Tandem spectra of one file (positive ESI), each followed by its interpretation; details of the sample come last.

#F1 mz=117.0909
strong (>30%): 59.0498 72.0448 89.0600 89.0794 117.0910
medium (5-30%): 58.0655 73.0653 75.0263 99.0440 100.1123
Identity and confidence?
Tentative composition C6H13O2+. May be an in-source fragment. Confidence 0.76. Retention 8.0 min.
Peaks: 59.0498: C3H7O+ (C3H6O lost) | 73.0653: C4H9O+ (C2H4O lost) | 89.0600: C4H9O2+ (C2H4 lost) | 117.0910: precursor

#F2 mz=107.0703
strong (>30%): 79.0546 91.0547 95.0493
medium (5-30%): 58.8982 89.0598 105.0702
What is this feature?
Composition C4H11O3+; not identified further. This scan alone may not settle the call. Retention 8.2 min.

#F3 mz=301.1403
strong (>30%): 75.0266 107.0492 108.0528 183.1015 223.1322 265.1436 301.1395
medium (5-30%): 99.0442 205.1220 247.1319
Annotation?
Likely formula C16H22O4 ([M+Na]+, ion C16H22NaO4+). Confidence 0.80. Retention 8.2 min.
Peaks: 99.0442: C5H7O2+ | 107.0492: C7H7O+ (C9H15NaO3 lost) | 183.1015: C10H15O3+ (C6H7NaO lost) | 205.1220: C13H17O2+ (C3H5NaO2 lost) | 223.1322: C13H19O3+ (C3H3NaO lost) | 265.1436: C15H21O4+ (CHNa lost) | 301.1395: precursor

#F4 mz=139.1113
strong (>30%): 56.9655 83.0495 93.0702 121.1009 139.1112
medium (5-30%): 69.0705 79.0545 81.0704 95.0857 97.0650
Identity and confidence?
Composition C9H15O+; not identified further. Confidence 1.00. Retention 8.0 min.
Peaks: 69.0705: C5H9+ (C4H6O lost) | 79.0545: C6H7+ (C3H8O lost) | 81.0704: C6H9+ (C3H6O lost) | 83.0495: C5H7O+ (C4H8 lost) | 93.0702: C7H9+ (C2H6O lost) | 95.0857: C7H11+ (C2H4O lost) | 97.0650: C6H9O+ (C3H6 lost) | 121.1009: C9H13+ (H2O lost) | 139.1112: precursor

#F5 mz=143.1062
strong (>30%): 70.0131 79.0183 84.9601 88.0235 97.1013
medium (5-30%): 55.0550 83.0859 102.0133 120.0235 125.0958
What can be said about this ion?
Likely formula C8H14O2 ([M+H]+, ion C8H15O2+). Much of the strong signal is not assigned to this ion. Retention 8.1 min.

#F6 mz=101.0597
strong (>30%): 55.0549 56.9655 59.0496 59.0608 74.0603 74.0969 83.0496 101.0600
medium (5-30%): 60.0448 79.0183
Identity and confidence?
Likely formula C5H8O2 ([M+H]+, ion C5H9O2+). Retention 8.1 min.

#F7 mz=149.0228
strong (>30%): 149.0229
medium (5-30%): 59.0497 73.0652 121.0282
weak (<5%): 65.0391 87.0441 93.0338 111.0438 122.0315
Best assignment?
Composition C8H5O3+; not identified further. May be an in-source fragment. Retention 8.0 min.

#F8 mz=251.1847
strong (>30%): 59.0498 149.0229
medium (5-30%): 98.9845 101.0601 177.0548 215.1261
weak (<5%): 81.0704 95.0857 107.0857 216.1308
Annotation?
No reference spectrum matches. No confident formula. Fragments with one fitting formula: 59.0498 C3H7O+. Retention 8.1 min.

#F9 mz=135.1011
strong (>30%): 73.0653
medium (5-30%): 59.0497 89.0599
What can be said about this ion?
[M+H]+ of C6H14O3, probably 2-(2-Ethoxyethoxy)ethanol, CCOCCOCCO. Class: Organooxygen compounds. Confidence 0.80. Retention 8.1 min.
Structure candidates for C6H14O3 [M+H]+, most likely first: 2-(2-Ethoxyethoxy)ethanol, CCOCCOCCO: 0.80 | none of these: 0.20
Peaks: 59.0497: C3H7O+ (C3H8O2 lost) | 73.0653: C4H9O+ from *CCOCC | 89.0599: C4H9O2+ (C2H6O lost)

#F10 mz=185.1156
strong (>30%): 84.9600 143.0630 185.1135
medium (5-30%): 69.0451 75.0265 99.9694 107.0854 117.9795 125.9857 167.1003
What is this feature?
Composition C10H17O3+; not identified further. This scan alone may not settle the call. Much of the strong signal is not assigned to this ion. Retention 8.1 min.

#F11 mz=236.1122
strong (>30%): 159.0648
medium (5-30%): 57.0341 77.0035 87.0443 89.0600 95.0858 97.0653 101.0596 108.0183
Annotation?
[M+NH4]+ of C9H14O6, probably triacetin, CC(=O)OCC(COC(C)=O)OC(C)=O. Class: Carboxylic acids and derivatives. Confidence 0.73. Retention 8.1 min.
Structure candidates for C9H14O6 [M+NH4]+, most likely first: triacetin, CC(=O)OCC(COC(C)=O)OC(C)=O: 0.73 | 1,1-diacetyloxypropan-2-yl acetate, CC(=O)OC(C)C(OC(C)=O)OC(C)=O: 0.06 | none of these: 0.21
Peaks: 57.0341: C3H5O+ (C6H13NO5 lost) | 87.0443: C4H7O2+ (C5H11NO4 lost) | 89.0600: C4H9O2+ (C5H9NO4 lost) | 95.0858: C7H11+ (C2H7NO6 lost) | 97.0653: C6H9O+ (C3H9NO5 lost) | 101.0596: C5H9O2+ (C4H9NO4 lost) | 159.0648: C7H11O4+ (C2H7NO2 lost)

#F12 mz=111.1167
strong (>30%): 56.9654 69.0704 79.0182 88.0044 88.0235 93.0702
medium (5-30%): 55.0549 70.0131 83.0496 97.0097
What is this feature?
Composition C8H15+; not identified further. This scan alone may not settle the call. Much of the strong signal is not assigned to this ion. Retention 8.1 min.

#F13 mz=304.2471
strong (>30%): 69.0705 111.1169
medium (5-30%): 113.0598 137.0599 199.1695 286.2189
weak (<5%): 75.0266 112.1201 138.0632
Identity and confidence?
[M+NH4]+ of C16H30O4, probably 2,2,4-Trimethyl-1,3-pentadienol diisobutyrate, CC(C)C(=O)OCC(C)(C)C(OC(=O)C(C)C)C(C)C. Confidence 0.87. Retention 8.1 min.
Structure candidates for C16H30O4 [M+NH4]+, most likely first: 2,2,4-Trimethyl-1,3-pentadienol diisobutyrate, CC(C)C(=O)OCC(C)(C)C(OC(=O)C(C)C)C(C)C: 0.87 | none of these: 0.13
Peaks: 69.0705: C5H9+ | 111.1169: C8H15+ (C8H19NO4 lost) | 113.0598: C6H9O2+ (C10H25NO2 lost) | 137.0599: C8H9O2+ (C8H25NO2 lost) | 199.1695: C12H23O2+ (C4H11NO2 lost)

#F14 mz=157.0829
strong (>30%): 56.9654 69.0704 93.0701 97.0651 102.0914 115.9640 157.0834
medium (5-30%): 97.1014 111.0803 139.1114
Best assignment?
Tentative composition C6H14NaO3+. This scan alone may not settle the call. Much of the strong signal is not assigned to this ion. Retention 8.1 min.

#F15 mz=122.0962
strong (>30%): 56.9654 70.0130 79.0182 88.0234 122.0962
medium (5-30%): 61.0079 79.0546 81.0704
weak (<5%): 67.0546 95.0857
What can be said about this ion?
Composition C8H12N+; not identified further. This scan alone may not settle the call. Much of the strong signal is not assigned to this ion. Retention 8.2 min.

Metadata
Organisms in the study include: Bacteria, Fungi
MS platform: Q Exactive Plus
Study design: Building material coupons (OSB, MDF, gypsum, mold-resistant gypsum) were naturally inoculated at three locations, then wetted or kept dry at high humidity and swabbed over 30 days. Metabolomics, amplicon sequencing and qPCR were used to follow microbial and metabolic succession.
Material: building material coupon swab
Setting: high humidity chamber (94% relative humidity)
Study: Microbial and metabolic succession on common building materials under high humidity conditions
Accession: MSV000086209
